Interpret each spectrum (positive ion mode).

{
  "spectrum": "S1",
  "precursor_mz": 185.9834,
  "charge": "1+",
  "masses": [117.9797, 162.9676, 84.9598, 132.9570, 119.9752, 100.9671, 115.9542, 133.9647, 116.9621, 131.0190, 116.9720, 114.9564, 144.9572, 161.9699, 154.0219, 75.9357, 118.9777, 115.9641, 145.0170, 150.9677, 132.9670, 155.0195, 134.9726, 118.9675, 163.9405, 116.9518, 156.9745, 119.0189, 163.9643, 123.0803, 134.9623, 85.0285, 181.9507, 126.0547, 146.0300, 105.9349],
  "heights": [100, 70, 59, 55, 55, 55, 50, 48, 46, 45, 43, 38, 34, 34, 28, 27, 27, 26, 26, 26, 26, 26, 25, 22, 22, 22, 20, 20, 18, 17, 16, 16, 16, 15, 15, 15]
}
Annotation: Reads as inorganic or metal-containing ion. Observed at 0.2 min.

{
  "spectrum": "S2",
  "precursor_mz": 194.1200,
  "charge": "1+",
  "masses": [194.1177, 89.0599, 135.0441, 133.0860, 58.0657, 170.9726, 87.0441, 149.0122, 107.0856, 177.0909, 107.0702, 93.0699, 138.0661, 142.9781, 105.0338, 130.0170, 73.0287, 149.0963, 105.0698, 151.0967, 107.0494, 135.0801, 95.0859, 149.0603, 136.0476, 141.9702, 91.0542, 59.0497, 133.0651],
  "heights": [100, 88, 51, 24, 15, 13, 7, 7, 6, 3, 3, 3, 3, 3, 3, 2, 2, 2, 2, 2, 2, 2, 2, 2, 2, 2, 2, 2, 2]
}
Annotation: Ion C11H16NO2+, likely [M+H]+ of C11H15NO2; structure open. Observed at 0.2 min.
Peak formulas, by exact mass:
m/z 58.0657 C3H8N+ (C8H8O2 lost)
m/z 87.0441 C4H7O2+ (C7H9N lost)
m/z 107.0856 C8H11+ (C3H5NO2 lost)
m/z 135.0441 C8H7O2+ (C3H9N lost)
m/z 194.1177 C11H16NO2+ (precursor)

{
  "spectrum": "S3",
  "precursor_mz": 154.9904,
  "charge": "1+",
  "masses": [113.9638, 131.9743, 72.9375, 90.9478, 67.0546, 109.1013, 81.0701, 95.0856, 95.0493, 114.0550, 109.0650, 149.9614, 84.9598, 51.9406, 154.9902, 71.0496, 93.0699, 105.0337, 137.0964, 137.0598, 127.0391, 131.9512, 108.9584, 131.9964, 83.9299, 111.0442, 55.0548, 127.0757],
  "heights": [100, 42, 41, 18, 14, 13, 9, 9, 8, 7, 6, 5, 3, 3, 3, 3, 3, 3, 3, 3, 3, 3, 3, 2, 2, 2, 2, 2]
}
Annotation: Likely iron adduct ion: FeC4H7N2O+. Observed at 0.2 min.

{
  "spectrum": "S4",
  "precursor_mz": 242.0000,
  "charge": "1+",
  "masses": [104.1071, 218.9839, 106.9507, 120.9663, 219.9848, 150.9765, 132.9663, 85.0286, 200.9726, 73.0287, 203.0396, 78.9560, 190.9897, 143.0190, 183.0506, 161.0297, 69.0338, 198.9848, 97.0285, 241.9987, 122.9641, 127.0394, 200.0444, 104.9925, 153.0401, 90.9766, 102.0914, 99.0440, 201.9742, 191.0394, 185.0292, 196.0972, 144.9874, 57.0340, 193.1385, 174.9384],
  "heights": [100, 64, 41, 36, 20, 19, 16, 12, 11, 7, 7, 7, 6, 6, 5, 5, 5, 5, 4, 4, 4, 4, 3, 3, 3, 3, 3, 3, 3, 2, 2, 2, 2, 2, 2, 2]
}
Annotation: Reads as inorganic or metal-containing ion. This scan alone may not settle the call. Observed at 0.3 min.

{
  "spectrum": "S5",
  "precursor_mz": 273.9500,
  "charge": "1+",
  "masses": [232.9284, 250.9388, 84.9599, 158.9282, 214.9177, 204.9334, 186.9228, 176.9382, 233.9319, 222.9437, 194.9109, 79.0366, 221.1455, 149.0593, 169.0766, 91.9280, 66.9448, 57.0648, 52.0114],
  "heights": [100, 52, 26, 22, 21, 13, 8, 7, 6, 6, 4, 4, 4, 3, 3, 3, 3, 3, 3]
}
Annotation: Reads as inorganic or metal-containing ion. Observed at 0.1 min.

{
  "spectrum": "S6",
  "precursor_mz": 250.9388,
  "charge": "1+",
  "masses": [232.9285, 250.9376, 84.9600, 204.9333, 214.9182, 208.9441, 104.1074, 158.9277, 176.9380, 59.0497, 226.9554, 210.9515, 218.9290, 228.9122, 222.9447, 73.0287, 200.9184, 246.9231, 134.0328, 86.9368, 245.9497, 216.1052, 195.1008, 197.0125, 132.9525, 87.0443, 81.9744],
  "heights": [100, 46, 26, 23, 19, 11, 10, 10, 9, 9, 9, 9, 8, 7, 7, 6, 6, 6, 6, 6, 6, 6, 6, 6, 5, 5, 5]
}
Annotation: Reads as inorganic or metal-containing ion. Observed at 0.2 min.

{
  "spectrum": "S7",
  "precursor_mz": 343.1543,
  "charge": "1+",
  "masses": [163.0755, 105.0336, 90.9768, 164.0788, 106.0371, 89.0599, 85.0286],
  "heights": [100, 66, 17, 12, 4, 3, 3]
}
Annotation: [M+H]+ of C20H22O5; best candidate, uncertain: Di(propylene glycol) dibenzoate, CC(COCC(C)OC(=O)c1ccccc1)OC(=O)c1ccccc1. Likely class: Benzene and substituted derivatives. Observed at 0.2 min.
Possible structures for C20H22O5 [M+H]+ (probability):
Di(propylene glycol) dibenzoate, CC(COCC(C)OC(=O)c1ccccc1)OC(=O)c1ccccc1 (0.60)
2-(2-benzoyloxypropoxy)propyl benzoate, CC(COC(=O)c1ccccc1)OCC(C)OC(=O)c1ccccc1 (0.11)
3-(3-benzoyloxypropoxy)propyl benzoate, O=C(OCCCOCCCOC(=O)c1ccccc1)c1ccccc1 (0.10)
2-(1-benzoyloxypropan-2-yloxy)propyl benzoate, CC(COC(=O)c1ccccc1)OC(C)COC(=O)c1ccccc1 (0.09)
not listed (0.10)
Peak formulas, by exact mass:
m/z 105.0336 C7H5O+
m/z 163.0755 C10H11O2+ (C10H12O3 lost)

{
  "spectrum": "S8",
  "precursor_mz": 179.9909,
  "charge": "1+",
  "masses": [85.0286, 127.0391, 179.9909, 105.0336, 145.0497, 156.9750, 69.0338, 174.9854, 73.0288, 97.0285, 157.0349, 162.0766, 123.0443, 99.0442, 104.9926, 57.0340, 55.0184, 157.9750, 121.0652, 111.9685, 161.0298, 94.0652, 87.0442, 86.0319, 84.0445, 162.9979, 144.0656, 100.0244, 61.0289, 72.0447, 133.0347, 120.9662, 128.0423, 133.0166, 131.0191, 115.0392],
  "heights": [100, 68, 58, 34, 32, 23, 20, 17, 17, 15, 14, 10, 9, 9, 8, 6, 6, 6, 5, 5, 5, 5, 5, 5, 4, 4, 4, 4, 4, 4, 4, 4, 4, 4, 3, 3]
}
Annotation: Small ions: 55.0184 C3H3O+. Observed at 0.3 min.

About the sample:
Species: Homo sapiens
Mass spectrometer: Q Exactive
Study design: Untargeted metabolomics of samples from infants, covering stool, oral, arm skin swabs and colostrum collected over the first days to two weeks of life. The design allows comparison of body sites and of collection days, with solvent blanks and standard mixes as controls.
This injection: extract: ethanol-water (9:1); method: C18 reverse phase, positive ESI, Q Exactive; time: day 7; material: arm skin swab
Repository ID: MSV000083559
